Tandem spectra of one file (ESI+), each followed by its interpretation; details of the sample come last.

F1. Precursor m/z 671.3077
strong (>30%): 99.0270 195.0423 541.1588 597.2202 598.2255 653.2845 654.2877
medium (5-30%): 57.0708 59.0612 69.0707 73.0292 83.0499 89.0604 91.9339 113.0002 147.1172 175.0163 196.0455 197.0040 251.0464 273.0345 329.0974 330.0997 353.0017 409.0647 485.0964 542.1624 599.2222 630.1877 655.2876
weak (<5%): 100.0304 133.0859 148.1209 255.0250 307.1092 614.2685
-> Neutral losses: NH3 to 654.2877. By mass alone: 147.1172 C11H15+, 89.0604 C4H9O2+, 73.0292 C3H5O2+, 69.0707 C5H9+, 59.0612 C2H7N2+, 57.0708 C4H9+. No confident formula. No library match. tR 309 s.

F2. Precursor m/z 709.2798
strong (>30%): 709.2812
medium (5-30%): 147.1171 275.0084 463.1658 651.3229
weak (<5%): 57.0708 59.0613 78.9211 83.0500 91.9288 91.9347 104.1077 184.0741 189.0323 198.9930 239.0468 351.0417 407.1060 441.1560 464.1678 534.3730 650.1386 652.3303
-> By mass alone: 104.1077 C5H14NO+, 59.0613 C2H7N2+, 57.0708 C4H9+. No confident formula. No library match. tR 313 s.

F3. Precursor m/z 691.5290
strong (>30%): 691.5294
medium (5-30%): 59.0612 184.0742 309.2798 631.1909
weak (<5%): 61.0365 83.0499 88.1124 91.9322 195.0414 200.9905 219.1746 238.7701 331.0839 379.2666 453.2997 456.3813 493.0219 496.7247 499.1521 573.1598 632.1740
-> By mass alone: 88.1124 C5H14N+, 59.0612 C2H7N2+. No confident formula. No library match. tR 312 s.

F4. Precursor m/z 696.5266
strong (>30%): 59.0613 309.2794 [C20H37O2+]
medium (5-30%): 69.0708 [C5H9+] 81.0707 [C6H9+] 89.0604 [C4H9O2+] 133.0865 [C6H13O3+] 310.2823 679.4955 696.5220 [precursor]
weak (<5%): 83.0863 [C6H11+] 91.9298 97.1020 309.3161
-> Tentatively CCCCCCCCC=CCCCCCCCC(=O)OCCOCCOCCOCCOCCOCCOCCOCCOCCO or a related isomer (C36H70O11, [M+NH4]+). Likely class: Fatty Acyls. tR 308 s.
Ranked candidates for C36H70O11 [M+NH4]+: 57% CCCCCCCCC=CCCCCCCCC(=O)OCCOCCOCCOCCOCCOCCOCCOCCOCCO; 43% none of these

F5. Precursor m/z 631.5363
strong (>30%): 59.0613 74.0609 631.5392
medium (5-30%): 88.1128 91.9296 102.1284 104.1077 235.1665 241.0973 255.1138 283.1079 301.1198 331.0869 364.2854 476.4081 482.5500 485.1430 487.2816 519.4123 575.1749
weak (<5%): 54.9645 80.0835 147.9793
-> By mass alone: 104.1077 C5H14NO+, 102.1284 C6H16N+, 88.1128 C5H14N+, 74.0609 C3H8NO+, 59.0613 C2H7N2+. Commonly read as 104.1077 (choline), though other structures fit. No confident formula. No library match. tR 311 s.

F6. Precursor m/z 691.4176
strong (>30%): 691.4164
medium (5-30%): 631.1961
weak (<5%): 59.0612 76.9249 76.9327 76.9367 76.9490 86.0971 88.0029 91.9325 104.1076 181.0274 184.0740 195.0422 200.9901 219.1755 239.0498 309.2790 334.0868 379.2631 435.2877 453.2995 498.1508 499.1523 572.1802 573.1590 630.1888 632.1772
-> By mass alone: 104.1076 C5H14NO+, 86.0971 C5H12N+, 59.0612 C2H7N2+. Commonly read as 104.1076 (choline), though other structures fit. No confident formula. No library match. tR 313 s.

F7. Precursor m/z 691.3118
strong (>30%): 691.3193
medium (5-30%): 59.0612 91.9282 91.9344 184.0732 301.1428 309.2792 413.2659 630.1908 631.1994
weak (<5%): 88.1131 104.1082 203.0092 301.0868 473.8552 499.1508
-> By mass alone: 104.1082 C5H14NO+, 88.1131 C5H14N+, 59.0612 C2H7N2+. No confident formula. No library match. tR 309 s.

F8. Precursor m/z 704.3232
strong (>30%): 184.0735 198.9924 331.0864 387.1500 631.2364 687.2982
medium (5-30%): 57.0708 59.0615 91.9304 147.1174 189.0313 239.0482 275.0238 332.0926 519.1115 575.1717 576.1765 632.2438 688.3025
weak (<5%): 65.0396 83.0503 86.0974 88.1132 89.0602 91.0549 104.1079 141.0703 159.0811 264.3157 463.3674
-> Neutral losses: NH3 to 687.2982. By mass alone: 147.1174 C11H15+, 59.0615 C2H7N2+, 57.0708 C4H9+. No confident formula. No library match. tR 309 s.

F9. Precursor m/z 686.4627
strong (>30%): 107.0497 [C7H7O+] 147.0807 [C10H11O+] 219.1746 [C15H23O+] 279.1231 [C15H19O5+] 413.3082 [C27H41O3+] 445.1859 [C24H29O8+]
medium (5-30%): 57.0709 [C4H9+] 71.0863 [C5H11+] 73.0477 83.0499 [C5H7O+] 91.0584 95.0862 [C7H11+] 101.0411 148.0842 149.0601 [C9H9O2+] 157.0669 [C11H9O+] 163.1119 [C11H15O+] 181.0258 195.0419 198.9926 205.1228 [C13H17O2+] 280.1272 313.2740 [C19H37O3+] 331.0868 335.1863 [C19H27O5+] 387.1499 446.1874 501.2494 [C28H37O8+] 521.2519 522.2584 557.3091 575.1727 631.2346 651.5382 669.3336 686.4635 [precursor]
-> Likely formula C40H60O8 ([M+NH4]+, ion C40H64NO8+). tR 315 s.
Ranked candidates for C40H60O8 [M+NH4]+: 15% CC(C)(C)c1cc(CCC(=O)OCC2(COC(=O)CCc3cc(C(C)(C)C)c(O)c(C(C)(C)C)c3)COCOC2)cc(C(C)(C)C)c1O (in silico); 4% CC(COC=O)(COC(=O)CCc1cc(C(C)(C)C)c(O)c(C(C)(C)C)c1)COC(=O)CCc1cc(C(C)(C)C)c(O)c(C(C)(C)C)c1; 81% none of these

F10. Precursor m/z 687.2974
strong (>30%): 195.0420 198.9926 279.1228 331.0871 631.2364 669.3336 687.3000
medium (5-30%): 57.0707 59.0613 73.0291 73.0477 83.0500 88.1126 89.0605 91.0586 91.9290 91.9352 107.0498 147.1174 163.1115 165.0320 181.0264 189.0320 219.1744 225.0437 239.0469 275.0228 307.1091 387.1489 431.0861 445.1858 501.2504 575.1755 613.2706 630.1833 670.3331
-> Neutral losses: C4H8 to 631.2364. By mass alone: 147.1174 C11H15+, 89.0605 C4H9O2+, 88.1126 C5H14N+, 73.0291 C3H5O2+, 59.0613 C2H7N2+, 57.0707 C4H9+. No confident formula. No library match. tR 309 s.

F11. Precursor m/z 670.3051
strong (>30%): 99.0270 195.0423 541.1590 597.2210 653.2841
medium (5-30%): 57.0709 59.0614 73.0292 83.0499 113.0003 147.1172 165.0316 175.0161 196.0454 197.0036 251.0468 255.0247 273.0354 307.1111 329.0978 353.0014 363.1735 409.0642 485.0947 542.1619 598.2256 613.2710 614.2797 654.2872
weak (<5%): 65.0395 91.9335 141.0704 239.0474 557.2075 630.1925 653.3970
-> Neutral losses: NH3 to 653.2841. By mass alone: 147.1172 C11H15+, 73.0292 C3H5O2+, 59.0614 C2H7N2+, 57.0709 C4H9+. No confident formula. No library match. tR 312 s.

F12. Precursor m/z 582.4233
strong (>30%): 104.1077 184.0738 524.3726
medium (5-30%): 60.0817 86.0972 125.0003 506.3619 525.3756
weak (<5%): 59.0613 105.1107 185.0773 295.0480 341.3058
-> By mass alone: 104.1077 C5H14NO+, 86.0972 C5H12N+, 60.0817 C3H10N+. Commonly read as 104.1077 (choline), though other structures fit. No confident formula. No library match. tR 308 s.

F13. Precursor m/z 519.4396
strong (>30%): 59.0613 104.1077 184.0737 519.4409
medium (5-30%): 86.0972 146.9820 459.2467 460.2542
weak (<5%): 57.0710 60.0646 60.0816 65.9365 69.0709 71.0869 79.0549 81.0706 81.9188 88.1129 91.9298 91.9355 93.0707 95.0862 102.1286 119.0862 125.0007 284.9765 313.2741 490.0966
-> By mass alone: 104.1077 C5H14NO+, 88.1129 C5H14N+, 86.0972 C5H12N+, 81.0706 C6H9+, 69.0709 C5H9+, 59.0613 C2H7N2+. Commonly read as 104.1077 (choline), though other structures fit. No confident formula. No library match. tR 312 s.

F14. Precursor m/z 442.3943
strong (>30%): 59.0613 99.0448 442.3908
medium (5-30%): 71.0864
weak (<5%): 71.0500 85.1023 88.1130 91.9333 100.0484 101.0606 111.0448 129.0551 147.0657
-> By mass alone: 71.0864 C5H11+, 59.0613 C2H7N2+. No confident formula. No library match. tR 311 s.

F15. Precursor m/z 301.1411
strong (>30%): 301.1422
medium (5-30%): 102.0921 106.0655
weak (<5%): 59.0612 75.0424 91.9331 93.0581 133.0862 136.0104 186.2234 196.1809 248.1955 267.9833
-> By mass alone: 106.0655 C7H8N+, 59.0612 C2H7N2+. Ranked ion formulas (unconfirmed): C14H17N6O2+ 0.16. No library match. tR 307 s.

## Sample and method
Organism: Homo sapiens
Instrument: Q-Exactive
Preparation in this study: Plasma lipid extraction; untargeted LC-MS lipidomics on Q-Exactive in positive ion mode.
Material: plasma
Clinical group: normal control
Method: positive mode LC-MS, Q-Exactive
Project: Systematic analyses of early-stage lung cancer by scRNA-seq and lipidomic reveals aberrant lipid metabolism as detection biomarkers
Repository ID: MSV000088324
